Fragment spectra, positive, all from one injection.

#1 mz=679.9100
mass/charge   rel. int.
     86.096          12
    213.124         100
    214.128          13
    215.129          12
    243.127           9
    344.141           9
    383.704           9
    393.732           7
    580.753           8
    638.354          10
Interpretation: Small ions: 86.096 C5H12N+. Observed at 174 s.

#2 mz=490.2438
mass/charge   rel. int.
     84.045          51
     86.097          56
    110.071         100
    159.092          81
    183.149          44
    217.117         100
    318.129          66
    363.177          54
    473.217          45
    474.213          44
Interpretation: Precursor loses NH3 to 473.217. Small ions: 110.071 C5H8N3+, 86.097 C5H12N+, 84.045 C4H6NO+. Possible markers: 110.071 (histidine immonium), 86.097 (leucine or isoleucine immonium), 84.045 (glutamate or glutamine fragment). Observed at 141 s.

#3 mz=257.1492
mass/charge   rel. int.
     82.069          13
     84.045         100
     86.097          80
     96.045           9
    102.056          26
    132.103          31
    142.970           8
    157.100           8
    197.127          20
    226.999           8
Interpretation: Ion C12H21N2O4+, likely [M+H]+ of C12H20N2O4; structure open. Class: Carboxylic acids and derivatives. (p = 0.80). Observed at 87 s.
Peak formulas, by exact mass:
- 132.103: C6H14NO2+
- 102.056: C4H8NO2+
- 96.045: C5H6NO+
- 86.097: C5H12N+
- 84.045: C4H6NO+

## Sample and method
Sample origin: Bacteroides fragilis
Mass spectrometer: maXis
Study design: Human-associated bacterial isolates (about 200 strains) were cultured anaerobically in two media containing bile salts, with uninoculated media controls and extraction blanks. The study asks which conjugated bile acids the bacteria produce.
Extract: methanol
Strain: Bacteroides fragilis CL07T00C01
Medium: fecal culture medium with bile salts
Material: bacterial culture
Method: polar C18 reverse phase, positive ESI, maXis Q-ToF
Time: 72 h anaerobic incubation
Project: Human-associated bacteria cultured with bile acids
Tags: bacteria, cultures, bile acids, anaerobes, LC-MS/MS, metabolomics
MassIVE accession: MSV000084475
